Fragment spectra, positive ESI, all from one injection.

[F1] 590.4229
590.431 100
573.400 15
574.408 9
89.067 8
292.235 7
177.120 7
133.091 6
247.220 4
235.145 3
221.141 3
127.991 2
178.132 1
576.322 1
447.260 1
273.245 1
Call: The ion is C31H60NO9+. A better scan would help confirm this. It comes off at 2.5 min.

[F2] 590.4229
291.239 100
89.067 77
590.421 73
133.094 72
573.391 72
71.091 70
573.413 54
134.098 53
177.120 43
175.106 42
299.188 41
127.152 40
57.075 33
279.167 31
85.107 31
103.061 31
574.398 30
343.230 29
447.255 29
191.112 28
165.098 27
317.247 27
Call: The ion is C31H60NO9+. A better scan would help confirm this. It comes off at 2.5 min.

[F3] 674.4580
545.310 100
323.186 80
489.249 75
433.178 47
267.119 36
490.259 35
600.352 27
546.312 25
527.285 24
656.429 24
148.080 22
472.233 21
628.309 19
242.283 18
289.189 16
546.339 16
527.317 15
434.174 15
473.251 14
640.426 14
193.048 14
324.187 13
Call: [M+NH4]+ of C39H60O8; best candidate, uncertain: CC(C)(C)c1cc(CCC(=O)OCC(CO)(CO)COC(=O)CCc2cc(C(C)(C)C)c(O)c(C(C)(C)C)c2)cc(C(C)(C)C)c1O. A better scan would help confirm this. Confidence 0.59. It comes off at 2.8 min.
Peak assignments: 546.339 = C31H48NO7+ | 545.310 = C31H45O8+ | 489.249 = C27H37O8+ | 473.251 = C27H37O7+ | 323.186 = C18H27O5+ | 267.119 = C14H19O5+ | 242.283 = C16H36N+ | 193.048 = C10H9O4+
Ranked candidates for C39H60O8 [M+NH4]+: CC(C)(C)c1cc(CCC(=O)OCC(CO)(CO)COC(=O)CCc2cc(C(C)(C)C)c(O)c(C(C)(C)C)c2)cc(C(C)(C)C)c1O 0.59 | other 0.41

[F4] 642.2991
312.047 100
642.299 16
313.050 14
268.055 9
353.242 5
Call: Candidate ion formulas, none certain: C31H49NO11P+ (100% of fragment height). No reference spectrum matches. It comes off at 2.8 min.

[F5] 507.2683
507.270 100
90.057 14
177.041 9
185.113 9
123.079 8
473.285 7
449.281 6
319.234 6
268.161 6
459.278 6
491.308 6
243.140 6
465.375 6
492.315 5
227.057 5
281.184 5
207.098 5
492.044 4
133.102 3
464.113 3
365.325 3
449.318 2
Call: Tentative composition C29H40NaO6+. A better scan would help confirm this. It comes off at 2.7 min.

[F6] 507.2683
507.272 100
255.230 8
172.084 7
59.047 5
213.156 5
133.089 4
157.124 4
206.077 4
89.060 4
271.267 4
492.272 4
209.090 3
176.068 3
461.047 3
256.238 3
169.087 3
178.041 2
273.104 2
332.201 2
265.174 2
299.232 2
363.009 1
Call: Tentative composition C29H40NaO6+. A better scan would help confirm this. It comes off at 2.7 min.

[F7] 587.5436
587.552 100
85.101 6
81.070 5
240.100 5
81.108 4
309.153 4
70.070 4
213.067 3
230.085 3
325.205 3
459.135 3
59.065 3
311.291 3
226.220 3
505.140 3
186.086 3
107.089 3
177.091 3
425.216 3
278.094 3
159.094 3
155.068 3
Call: The ion is C36H72N2NaO2+. Another ion of the same compound would help confirm this. It comes off at 2.8 min.

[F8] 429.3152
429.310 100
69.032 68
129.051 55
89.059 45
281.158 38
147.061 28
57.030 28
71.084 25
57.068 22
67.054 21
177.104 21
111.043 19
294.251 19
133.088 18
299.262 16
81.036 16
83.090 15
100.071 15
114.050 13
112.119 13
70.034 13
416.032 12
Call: By mass alone: 89.059 C4H9O2+, 71.084 C5H11+, 67.054 C5H7+. Often a marker: 89.059 (polyethylene glycol unit); isomers are possible. No confident formula. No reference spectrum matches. It comes off at 2.6 min.

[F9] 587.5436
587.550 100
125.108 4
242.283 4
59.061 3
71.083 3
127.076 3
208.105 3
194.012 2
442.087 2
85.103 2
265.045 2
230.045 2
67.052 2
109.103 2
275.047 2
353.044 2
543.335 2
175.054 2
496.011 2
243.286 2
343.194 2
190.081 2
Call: The ion is C36H72N2NaO2+. Another ion of the same compound would help confirm this. It comes off at 2.9 min.

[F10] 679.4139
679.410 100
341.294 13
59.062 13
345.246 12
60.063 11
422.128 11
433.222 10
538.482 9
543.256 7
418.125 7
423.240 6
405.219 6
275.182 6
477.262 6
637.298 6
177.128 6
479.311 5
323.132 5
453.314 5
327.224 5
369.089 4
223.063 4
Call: Tentative composition C39H60NaO8+. Another ion of the same compound would help confirm this. It comes off at 2.8 min.

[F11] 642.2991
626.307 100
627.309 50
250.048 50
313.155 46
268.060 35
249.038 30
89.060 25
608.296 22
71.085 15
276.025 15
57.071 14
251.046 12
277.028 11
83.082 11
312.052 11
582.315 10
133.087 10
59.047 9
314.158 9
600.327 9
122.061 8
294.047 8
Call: By mass alone: 89.060 C4H9O2+, 71.085 C5H11+, 59.047 C3H7O+, 57.071 C4H9+. Often a marker: 89.060 (polyethylene glycol unit); isomers are possible. No confident formula. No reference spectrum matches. It comes off at 2.9 min.

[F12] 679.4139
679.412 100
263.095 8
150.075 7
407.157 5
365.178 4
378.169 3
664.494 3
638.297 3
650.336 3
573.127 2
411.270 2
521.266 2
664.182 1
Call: Tentative composition C39H60NaO8+. Another ion of the same compound would help confirm this. It comes off at 2.8 min.

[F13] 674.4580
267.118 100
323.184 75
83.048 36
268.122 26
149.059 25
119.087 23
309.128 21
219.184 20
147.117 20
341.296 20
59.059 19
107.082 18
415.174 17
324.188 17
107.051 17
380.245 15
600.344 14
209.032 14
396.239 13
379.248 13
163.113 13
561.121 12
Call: Tentative composition C39H64NO8+. A better scan would help confirm this. Confidence 0.89. It comes off at 2.8 min.
Peak assignments: 396.239 = C21H34NO6+ | 380.245 = C21H34NO5+ | 379.248 = C22H35O5+ | 323.184 = C18H27O5+ | 309.128 = C23H17O+ | 267.118 = C21H15+ | 149.059 = C9H9O2+ | 147.117 = C11H15+ | 119.087 = C9H11+ | 83.048 = C5H7O+

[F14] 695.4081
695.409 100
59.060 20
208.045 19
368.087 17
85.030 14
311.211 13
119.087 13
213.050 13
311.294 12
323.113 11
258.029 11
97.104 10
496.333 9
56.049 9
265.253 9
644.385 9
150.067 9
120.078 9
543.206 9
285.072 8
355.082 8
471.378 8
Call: By mass alone: 85.030 C4H5O2+, 59.060 C2H7N2+, 56.049 C3H6N+. No confident formula. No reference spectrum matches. It comes off at 2.8 min.

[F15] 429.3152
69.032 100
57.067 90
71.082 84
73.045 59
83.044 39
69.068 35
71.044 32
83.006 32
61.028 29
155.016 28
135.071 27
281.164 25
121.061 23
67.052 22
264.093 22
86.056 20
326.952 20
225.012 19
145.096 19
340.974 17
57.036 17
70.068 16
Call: Tentative composition C22H46NaO6+. Another ion of the same compound would help confirm this. Some main peaks are unassigned, so the spectrum may be mixed. It comes off at 2.6 min.

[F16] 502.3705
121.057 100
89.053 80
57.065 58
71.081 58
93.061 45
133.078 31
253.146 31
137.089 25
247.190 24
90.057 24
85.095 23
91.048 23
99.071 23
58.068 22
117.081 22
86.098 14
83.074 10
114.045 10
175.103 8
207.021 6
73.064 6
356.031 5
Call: Tentative composition C27H52NO7+. A better scan would help confirm this. Some main peaks are unassigned, so the spectrum may be mixed. It comes off at 2.6 min.

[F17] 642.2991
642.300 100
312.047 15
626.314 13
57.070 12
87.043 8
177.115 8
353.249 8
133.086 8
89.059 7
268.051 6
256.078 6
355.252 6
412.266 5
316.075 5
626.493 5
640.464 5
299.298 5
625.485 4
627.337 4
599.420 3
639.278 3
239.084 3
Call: By mass alone: 89.059 C4H9O2+, 87.043 C4H7O2+, 57.070 C4H9+. Often a marker: 89.059 (polyethylene glycol unit); isomers are possible. No confident formula. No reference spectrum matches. It comes off at 2.9 min.

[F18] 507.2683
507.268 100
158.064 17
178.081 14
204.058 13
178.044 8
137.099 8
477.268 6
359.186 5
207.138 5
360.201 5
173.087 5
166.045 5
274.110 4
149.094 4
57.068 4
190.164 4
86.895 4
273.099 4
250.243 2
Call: Tentative composition C29H40NaO6+. A better scan would help confirm this. It comes off at 2.7 min.

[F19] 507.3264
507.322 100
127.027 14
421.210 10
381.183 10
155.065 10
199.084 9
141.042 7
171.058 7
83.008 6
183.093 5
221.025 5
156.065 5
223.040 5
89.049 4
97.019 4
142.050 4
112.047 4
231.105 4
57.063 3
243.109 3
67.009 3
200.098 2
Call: Tentative composition C27H48NaO7+. Another ion of the same compound would help confirm this. It comes off at 2.6 min.

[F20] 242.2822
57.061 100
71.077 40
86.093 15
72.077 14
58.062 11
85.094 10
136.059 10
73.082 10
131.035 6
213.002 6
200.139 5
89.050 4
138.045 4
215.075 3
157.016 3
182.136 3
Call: The ion is C16H36N+. A better scan would help confirm this. Some main peaks are unassigned, so the spectrum may be mixed. It comes off at 2.6 min.

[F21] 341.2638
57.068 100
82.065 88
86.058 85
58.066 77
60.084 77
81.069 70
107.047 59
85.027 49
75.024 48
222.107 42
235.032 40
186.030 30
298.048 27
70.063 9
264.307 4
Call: The ion is C18H38NaO4+. Another ion of the same compound would help confirm this. Some main peaks are unassigned, so the spectrum may be mixed. It comes off at 2.7 min.

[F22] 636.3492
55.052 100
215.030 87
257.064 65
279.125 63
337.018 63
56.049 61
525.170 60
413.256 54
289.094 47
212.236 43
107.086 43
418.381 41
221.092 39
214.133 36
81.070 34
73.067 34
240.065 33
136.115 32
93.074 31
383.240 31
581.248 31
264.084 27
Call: By mass alone: 107.086 C8H11+, 81.070 C6H9+, 56.049 C3H6N+. No confident formula. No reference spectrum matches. It comes off at 2.8 min.

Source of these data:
Sample origin: Antarctic bacteria
Instrument: Agilent QTOF
Study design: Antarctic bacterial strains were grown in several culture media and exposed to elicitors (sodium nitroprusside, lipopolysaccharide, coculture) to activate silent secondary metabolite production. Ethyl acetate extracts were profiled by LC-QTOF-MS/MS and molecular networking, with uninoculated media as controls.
Sample: treatment: untreated control; medium: ISP2
Study: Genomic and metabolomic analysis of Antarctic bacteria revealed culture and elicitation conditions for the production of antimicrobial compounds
Tags: Metabolome, Antarctic, Bacteria
Repository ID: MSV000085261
